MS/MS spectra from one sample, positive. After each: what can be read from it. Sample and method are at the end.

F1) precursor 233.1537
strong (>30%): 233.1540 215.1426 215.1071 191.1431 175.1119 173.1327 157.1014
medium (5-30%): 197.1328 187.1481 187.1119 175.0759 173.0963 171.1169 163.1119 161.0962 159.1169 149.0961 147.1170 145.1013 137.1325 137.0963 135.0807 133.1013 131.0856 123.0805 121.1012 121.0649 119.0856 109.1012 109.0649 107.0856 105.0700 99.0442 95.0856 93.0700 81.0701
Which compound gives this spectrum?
Composition C15H21O2+; not identified further. RT 8.4 min.
Peaks: 233.1540 C15H21O2+ precursor | 215.1426 C15H19O+ loss of H2O | 197.1328 C15H17+ loss of 2 H2O | 191.1431 C13H19O+ loss of C2H2O | 187.1481 C14H19+ loss of CH2O2 | 187.1119 C13H15O+ loss of C2H6O | 175.1119 C12H15O+ loss of C3H6O | 175.0759 C11H11O2+ loss of C4H10 | 173.1327 C13H17+ loss of C2H4O2 | 173.0963 C12H13O+ loss of C3H8O | 171.1169 C13H15+ loss of C2H6O2 | 163.1119 C11H15O+ loss of C4H6O | 161.0962 C11H13O+ loss of C4H8O | 159.1169 C12H15+ loss of C3H6O2 | 157.1014 C12H13+ loss of C3H8O2 | 149.0961 C10H13O+ loss of C5H8O | 147.1170 C11H15+ loss of C4H6O2 | 145.1013 C11H13+ loss of C4H8O2 | 137.1325 C10H17+ loss of C5H4O2 | 137.0963 C9H13O+ loss of C6H8O | 135.0807 C9H11O+ loss of C6H10O | 133.1013 C10H13+ | 131.0856 C10H11+ | 123.0805 C8H11O+ | 121.1012 C9H13+ | 121.0649 C8H9O+ | 119.0856 C9H11+ | 109.1012 C8H13+ | 109.0649 C7H9O+ | 107.0856 C8H11+ | 105.0700 C8H9+ | 99.0442 C5H7O2+ | 95.0856 C7H11+ | 93.0700 C7H9+ | 81.0701 C6H9+

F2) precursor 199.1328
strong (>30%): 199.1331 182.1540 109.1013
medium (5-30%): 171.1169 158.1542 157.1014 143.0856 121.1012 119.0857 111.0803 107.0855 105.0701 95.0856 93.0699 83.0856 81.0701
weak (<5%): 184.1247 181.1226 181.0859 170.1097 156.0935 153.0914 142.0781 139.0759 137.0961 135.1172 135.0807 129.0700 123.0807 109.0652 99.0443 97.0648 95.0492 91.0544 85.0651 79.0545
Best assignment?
C11H19O3+; most likely C11H18O3 as [M+H]+. No structure assigned. RT 8.1 min.

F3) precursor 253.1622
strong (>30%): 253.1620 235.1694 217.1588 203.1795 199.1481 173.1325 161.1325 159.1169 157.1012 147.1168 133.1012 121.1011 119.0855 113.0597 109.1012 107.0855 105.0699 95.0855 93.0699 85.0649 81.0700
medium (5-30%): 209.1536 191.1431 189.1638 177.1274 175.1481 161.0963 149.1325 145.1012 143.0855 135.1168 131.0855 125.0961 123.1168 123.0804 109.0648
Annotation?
Candidate ion formulas, none certain: C15H25OS+, score 0.52. Assuming C15H25OS+: main product ions: 217.1588 C15H21O+, 203.1795 C15H23+, 199.1481 C15H19+, 191.1431 C13H19O+, 189.1638 C14H21+, 177.1274 C12H17O+, 175.1481 C13H19+, 173.1325 C13H17+, 161.1325 C12H17+, 161.0963 C11H13O+, 159.1169 C12H15+, 157.1012 C12H13+, 149.1325 C11H17+, 147.1168 C11H15+, 145.1012 C11H13+, 135.1168 C10H15+, 133.1012 C10H13+, 131.0855 C10H11+, 125.0961 C8H13O+, 123.1168 C9H15+, 123.0804 C8H11O+, 121.1011 C9H13+, 119.0855 C9H11+, 109.1012 C8H13+, 109.0648 C7H9O+, 107.0855 C8H11+, 105.0699 C8H9+, 95.0855 C7H11+, 93.0699 C7H9+, 85.0649 C5H9O+, 81.0700 C6H9+. RT 8.1 min.

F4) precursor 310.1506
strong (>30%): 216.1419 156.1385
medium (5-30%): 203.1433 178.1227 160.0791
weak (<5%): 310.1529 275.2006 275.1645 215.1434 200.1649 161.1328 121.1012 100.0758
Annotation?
Candidate ion formulas, none certain: C13H28NO3S2+, score 0.10. RT 8.2 min.

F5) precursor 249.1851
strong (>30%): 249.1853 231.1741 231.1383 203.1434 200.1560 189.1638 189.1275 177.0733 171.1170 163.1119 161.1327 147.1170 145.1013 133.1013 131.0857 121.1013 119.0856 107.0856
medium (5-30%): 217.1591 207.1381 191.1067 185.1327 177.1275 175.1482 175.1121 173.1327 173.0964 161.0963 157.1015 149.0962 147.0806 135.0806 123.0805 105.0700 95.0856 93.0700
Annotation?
Composition C16H25O2+; not identified further. RT 8.3 min.
Peaks: 249.1853 C16H25O2+ precursor | 231.1741 C16H23O+ loss of H2O | 217.1591 C15H21O+ loss of CH4O | 207.1381 C13H19O2+ loss of C3H6 | 203.1434 C14H19O+ loss of C2H6O | 200.1560 C15H20+• | 191.1067 C12H15O2+ loss of C4H10 | 189.1638 C14H21+ loss of C2H4O2 | 189.1275 C13H17O+ loss of C3H8O | 185.1327 C14H17+ loss of C2H8O2 | 177.1275 C12H17O+ loss of C4H8O | 175.1482 C13H19+ loss of C3H6O2 | 175.1121 C12H15O+ loss of C4H10O | 173.1327 C13H17+ loss of C3H8O2 | 171.1170 C13H15+ loss of C3H10O2 | 163.1119 C11H15O+ loss of C5H10O | 161.1327 C12H17+ loss of C4H8O2 | 161.0963 C11H13O+ loss of C5H12O | 149.0962 C10H13O+ | 147.1170 C11H15+ | 147.0806 C10H11O+ | 145.1013 C11H13+ | 135.0806 C9H11O+ | 133.1013 C10H13+ | 131.0857 C10H11+ | 123.0805 C8H11O+ | 121.1013 C9H13+ | 119.0856 C9H11+ | 107.0856 C8H11+ | 105.0700 C8H9+ | 95.0856 C7H11+ | 93.0700 C7H9+

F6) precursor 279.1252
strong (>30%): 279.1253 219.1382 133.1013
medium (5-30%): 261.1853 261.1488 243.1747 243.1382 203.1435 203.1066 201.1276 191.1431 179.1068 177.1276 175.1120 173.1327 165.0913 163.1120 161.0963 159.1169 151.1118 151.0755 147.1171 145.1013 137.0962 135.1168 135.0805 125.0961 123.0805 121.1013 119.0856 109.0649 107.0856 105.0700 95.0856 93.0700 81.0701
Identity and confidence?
Low-mass fragments fit 173.1327 C13H17+, 163.1120 C11H15O+, 159.1169 C12H15+, 151.1118 C10H15O+, 147.1171 C11H15+, 145.1013 C11H13+, 137.0962 C9H13O+, 135.1168 C10H15+, 135.0805 C9H11O+, 133.1013 C10H13+, 125.0961 C8H13O+, 123.0805 C8H11O+, 121.1013 C9H13+, 119.0856 C9H11+, 109.0649 C7H9O+, 107.0856 C8H11+, 105.0700 C8H9+, 95.0856 C7H11+, 93.0700 C7H9+, 81.0701 C6H9+. RT 8.4 min.

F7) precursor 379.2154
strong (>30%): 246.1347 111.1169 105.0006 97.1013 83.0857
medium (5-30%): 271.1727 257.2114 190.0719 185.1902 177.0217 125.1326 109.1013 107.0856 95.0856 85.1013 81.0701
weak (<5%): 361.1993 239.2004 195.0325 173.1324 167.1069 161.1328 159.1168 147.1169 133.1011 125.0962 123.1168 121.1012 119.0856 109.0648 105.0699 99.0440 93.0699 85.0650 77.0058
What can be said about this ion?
Ion formula probably C18H35O6S+. This scan alone may not settle the call. RT 8.4 min.
Peaks: 271.1727 C15H27O2S+ | 257.2114 C15H29O3+ | 195.0325 C6H11O5S+ | 185.1902 C12H25O+ | 177.0217 C6H9O4S+ | 125.1326 C9H17+ | 111.1169 C8H15+ | 109.1013 C8H13+ | 107.0856 C8H11+ | 105.0006 C3H5O2S+ | 97.1013 C7H13+ | 95.0856 C7H11+ | 85.1013 C6H13+ | 83.0857 C6H11+ | 81.0701 C6H9+

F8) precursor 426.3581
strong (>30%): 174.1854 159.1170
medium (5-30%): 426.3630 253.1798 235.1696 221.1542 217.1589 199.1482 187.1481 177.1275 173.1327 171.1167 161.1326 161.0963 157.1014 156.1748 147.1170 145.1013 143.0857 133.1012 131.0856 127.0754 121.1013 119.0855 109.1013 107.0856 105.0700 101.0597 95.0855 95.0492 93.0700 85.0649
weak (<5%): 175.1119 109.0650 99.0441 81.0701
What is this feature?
Ion formula probably C25H48NO4+. RT 8.3 min.
Peaks: 426.3630 C25H48NO4+ precursor | 253.1798 C15H25O3+ | 221.1542 C14H21O2+ | 217.1589 C15H21O+ | 199.1482 C15H19+ | 187.1481 C14H19+ | 177.1275 C12H17O+ | 175.1119 C12H15O+ | 174.1854 C10H24NO+ | 173.1327 C13H17+ | 171.1167 C13H15+ | 161.1326 C12H17+ | 161.0963 C11H13O+ | 159.1170 C12H15+ | 157.1014 C12H13+ | 156.1748 C10H22N+ | 147.1170 C11H15+ | 145.1013 C11H13+ | 143.0857 C11H11+ | 133.1012 C10H13+ | 131.0856 C10H11+ | 127.0754 C7H11O2+ | 121.1013 C9H13+ | 119.0855 C9H11+ | 109.1013 C8H13+ | 109.0650 C7H9O+ | 107.0856 C8H11+ | 105.0700 C8H9+ | 101.0597 C5H9O2+ | 99.0441 C5H7O2+ | 95.0855 C7H11+ | 95.0492 C6H7O+ | 93.0700 C7H9+ | 85.0649 C5H9O+ | 81.0701 C6H9+

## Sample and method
Source given for the study: environmental samples
Mass spectrometer: Q Exactive
Study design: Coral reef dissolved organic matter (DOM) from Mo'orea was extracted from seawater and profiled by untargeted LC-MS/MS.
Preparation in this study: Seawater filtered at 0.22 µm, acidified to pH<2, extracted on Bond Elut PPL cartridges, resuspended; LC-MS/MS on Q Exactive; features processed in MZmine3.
Material: seawater DOM (PPL extract)
Setting: coral reef, Mo'orea
Method: Q Exactive LC-MS/MS, PPL extract
Study: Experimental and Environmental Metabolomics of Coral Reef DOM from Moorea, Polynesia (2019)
